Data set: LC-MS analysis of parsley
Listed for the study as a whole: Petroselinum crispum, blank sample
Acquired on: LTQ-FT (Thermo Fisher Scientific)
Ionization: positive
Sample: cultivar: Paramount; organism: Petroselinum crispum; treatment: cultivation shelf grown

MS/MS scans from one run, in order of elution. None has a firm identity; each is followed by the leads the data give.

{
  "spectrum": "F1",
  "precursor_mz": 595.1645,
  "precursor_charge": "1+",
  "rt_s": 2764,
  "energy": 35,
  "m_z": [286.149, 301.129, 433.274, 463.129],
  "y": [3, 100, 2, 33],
  "ion": ["", "C14H21O7+", "", ""]
}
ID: Ion formula probably C27H31O15+. This scan alone may not settle the call.

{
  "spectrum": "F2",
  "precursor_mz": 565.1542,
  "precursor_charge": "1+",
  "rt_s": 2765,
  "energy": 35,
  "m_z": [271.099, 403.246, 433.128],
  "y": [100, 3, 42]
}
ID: Ion formula probably C26H29O14+. This scan alone may not settle the call.

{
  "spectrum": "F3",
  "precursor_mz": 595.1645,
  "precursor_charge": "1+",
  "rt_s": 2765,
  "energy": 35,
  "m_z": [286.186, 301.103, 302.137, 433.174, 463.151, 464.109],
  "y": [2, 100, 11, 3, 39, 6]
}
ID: Ion formula probably C27H31O15+. This scan alone may not settle the call.

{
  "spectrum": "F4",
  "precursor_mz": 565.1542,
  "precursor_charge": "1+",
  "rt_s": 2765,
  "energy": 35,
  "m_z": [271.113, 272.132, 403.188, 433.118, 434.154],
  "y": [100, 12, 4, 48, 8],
  "ion": ["C20H15O+", "", "", "", ""]
}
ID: Ion formula probably C26H29O14+. This scan alone may not settle the call.
Candidates, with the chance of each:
Apiin, O=c1cc(-c2ccc(O)cc2)oc2cc(OC3OC(CO)C(O)C(O)C3OC3OCC(O)(CO)C3O)cc(O)c12 as [M+H]+: 0.21
Pelargonidin 3-lathyroside, OCC1OC(Oc2cc3c(O)cc(O)cc3[o+]c2-c2ccc(O)cc2)C(OC2OCC(O)C(O)C2O)C(O)C1O as [M]+: 0.04
other: 0.75

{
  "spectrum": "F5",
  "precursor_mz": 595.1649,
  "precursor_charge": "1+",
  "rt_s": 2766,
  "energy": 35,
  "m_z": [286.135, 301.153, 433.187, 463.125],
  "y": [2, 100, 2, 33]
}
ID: Ion formula probably C27H31O15+. This scan alone may not settle the call. Some main peaks are unassigned, so the spectrum may be mixed.

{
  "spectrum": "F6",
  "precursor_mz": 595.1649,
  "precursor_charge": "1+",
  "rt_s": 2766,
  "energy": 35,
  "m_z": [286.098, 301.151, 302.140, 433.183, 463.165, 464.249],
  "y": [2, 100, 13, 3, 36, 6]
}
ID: Ion formula probably C27H31O15+. This scan alone may not settle the call.

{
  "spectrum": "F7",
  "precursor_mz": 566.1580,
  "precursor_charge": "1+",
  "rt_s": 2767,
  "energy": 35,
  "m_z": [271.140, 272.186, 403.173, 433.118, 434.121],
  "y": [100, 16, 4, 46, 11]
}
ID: Ion formula probably C26H29O14+. The selected precursor is its M+1 isotope peak.

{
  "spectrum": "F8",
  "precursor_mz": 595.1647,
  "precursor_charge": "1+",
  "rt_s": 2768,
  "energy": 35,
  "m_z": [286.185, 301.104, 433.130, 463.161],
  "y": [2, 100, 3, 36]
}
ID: Ion formula probably C27H31O15+. This scan alone may not settle the call.

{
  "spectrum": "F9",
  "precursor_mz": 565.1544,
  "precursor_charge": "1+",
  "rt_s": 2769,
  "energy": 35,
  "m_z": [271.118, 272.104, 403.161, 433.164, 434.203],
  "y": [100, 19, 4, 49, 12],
  "ion": ["C13H19O6+", "C16H16O4+•", "", "", ""]
}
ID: Ion formula probably C26H29O14+. This scan alone may not settle the call.
Candidates, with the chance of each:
Apiin, O=c1cc(-c2ccc(O)cc2)oc2cc(OC3OC(CO)C(O)C(O)C3OC3OCC(O)(CO)C3O)cc(O)c12 as [M+H]+: 0.21
Pelargonidin 3-lathyroside, OCC1OC(Oc2cc3c(O)cc(O)cc3[o+]c2-c2ccc(O)cc2)C(OC2OCC(O)C(O)C2O)C(O)C1O as [M]+: 0.04
other: 0.75

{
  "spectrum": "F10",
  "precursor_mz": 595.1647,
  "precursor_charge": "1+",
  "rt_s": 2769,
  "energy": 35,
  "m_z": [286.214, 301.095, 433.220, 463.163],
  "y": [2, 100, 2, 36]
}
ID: Ion formula probably C27H31O15+. This scan alone may not settle the call. Some main peaks are unassigned, so the spectrum may be mixed.

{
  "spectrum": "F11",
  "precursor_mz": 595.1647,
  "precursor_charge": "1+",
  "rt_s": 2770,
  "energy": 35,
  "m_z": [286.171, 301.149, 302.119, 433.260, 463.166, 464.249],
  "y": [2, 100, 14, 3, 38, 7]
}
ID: Ion formula probably C27H31O15+. This scan alone may not settle the call.

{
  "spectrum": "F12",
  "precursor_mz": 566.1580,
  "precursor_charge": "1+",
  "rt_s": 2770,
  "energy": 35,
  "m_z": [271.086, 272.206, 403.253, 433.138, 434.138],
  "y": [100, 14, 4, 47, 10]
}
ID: Ion formula probably C26H29O14+. The selected precursor is its M+1 isotope peak.

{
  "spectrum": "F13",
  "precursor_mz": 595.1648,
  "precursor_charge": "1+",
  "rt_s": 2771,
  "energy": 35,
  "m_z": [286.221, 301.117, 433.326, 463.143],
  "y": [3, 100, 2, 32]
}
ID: Ion formula probably C27H31O15+. This scan alone may not settle the call. Some main peaks are unassigned, so the spectrum may be mixed.

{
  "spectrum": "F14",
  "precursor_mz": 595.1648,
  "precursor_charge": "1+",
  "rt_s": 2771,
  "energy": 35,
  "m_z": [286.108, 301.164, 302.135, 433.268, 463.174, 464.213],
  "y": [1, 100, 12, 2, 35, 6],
  "ion": ["", "C15H25O6+", "C14H22O7+•", "", "", ""]
}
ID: Ion formula probably C27H31O15+. This scan alone may not settle the call.

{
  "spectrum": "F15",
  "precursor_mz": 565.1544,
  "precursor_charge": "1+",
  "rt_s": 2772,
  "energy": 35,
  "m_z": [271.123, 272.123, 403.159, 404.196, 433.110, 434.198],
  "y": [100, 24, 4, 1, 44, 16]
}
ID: Ion formula probably C26H29O14+. This scan alone may not settle the call. Some main peaks are unassigned, so the spectrum may be mixed.

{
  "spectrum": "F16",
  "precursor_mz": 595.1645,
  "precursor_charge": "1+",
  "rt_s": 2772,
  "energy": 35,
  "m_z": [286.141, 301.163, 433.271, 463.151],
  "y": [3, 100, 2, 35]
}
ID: Ion formula probably C27H31O15+. This scan alone may not settle the call.

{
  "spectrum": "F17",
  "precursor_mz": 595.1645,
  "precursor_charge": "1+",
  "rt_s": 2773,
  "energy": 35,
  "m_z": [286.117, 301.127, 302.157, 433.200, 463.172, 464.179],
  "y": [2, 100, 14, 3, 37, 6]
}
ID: Ion formula probably C27H31O15+. This scan alone may not settle the call.

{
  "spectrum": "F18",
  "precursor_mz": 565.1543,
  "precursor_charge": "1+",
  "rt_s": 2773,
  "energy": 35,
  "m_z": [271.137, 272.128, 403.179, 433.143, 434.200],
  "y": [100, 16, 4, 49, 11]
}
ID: Ion formula probably C26H29O14+. This scan alone may not settle the call.

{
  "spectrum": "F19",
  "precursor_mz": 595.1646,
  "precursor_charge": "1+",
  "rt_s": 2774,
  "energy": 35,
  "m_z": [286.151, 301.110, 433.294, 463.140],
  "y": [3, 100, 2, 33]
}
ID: Ion formula probably C27H31O15+. This scan alone may not settle the call.

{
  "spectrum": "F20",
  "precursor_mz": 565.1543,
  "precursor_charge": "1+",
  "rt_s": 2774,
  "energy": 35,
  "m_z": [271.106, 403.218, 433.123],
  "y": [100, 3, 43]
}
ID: Ion formula probably C26H29O14+. This scan alone may not settle the call. Some main peaks are unassigned, so the spectrum may be mixed.

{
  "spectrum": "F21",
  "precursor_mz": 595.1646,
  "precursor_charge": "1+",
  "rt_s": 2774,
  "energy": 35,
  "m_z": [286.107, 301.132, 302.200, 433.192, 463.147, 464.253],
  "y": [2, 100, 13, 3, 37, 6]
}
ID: Ion formula probably C27H31O15+. This scan alone may not settle the call. Some main peaks are unassigned, so the spectrum may be mixed.

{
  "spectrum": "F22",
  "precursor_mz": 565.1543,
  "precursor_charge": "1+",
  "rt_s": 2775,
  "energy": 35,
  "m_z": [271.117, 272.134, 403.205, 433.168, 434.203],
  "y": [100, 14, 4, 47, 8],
  "ion": ["C13H19O6+", "", "", "", ""]
}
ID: Ion formula probably C26H29O14+. This scan alone may not settle the call.
Candidates, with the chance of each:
Apiin, O=c1cc(-c2ccc(O)cc2)oc2cc(OC3OC(CO)C(O)C(O)C3OC3OCC(O)(CO)C3O)cc(O)c12 as [M+H]+: 0.21
Pelargonidin 3-lathyroside, OCC1OC(Oc2cc3c(O)cc(O)cc3[o+]c2-c2ccc(O)cc2)C(OC2OCC(O)C(O)C2O)C(O)C1O as [M]+: 0.04
other: 0.75

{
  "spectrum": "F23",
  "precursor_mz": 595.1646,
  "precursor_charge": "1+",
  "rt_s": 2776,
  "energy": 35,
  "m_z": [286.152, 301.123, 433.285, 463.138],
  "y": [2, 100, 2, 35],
  "ion": ["", "C21H17O2+", "", "C26H23O8+"]
}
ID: Ion formula probably C27H31O15+. This scan alone may not settle the call.

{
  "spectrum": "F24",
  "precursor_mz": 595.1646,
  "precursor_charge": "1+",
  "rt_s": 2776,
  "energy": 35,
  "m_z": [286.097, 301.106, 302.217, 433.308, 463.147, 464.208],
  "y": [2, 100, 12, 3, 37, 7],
  "ion": ["", "C17H17O5+", "", "", "", ""]
}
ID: Ion formula probably C27H31O15+.

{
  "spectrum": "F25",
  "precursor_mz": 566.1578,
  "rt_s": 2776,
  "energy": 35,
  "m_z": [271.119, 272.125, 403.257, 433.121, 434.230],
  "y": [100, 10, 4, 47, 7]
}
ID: Ion formula probably C26H29O14+. The selected precursor is its M+1 isotope peak.

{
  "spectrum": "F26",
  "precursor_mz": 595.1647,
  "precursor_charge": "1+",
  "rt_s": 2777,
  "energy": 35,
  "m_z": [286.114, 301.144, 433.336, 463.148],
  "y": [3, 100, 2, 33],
  "ion": ["", "C18H21O4+", "", ""]
}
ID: Ion formula probably C27H31O15+. This scan alone may not settle the call.

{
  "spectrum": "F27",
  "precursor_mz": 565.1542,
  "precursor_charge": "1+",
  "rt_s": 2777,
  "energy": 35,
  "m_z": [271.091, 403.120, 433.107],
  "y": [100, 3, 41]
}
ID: Ion formula probably C26H29O14+. This scan alone may not settle the call. Some main peaks are unassigned, so the spectrum may be mixed.

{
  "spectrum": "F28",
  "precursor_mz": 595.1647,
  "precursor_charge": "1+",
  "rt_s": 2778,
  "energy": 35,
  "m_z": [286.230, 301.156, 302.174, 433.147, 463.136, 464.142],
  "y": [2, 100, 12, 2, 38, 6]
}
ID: Ion formula probably C27H31O15+. This scan alone may not settle the call.

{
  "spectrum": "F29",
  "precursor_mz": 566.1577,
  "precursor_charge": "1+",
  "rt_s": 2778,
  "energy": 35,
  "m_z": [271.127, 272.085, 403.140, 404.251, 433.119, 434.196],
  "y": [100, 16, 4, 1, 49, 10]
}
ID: Ion formula probably C26H29O14+. The selected precursor is its M+1 isotope peak.
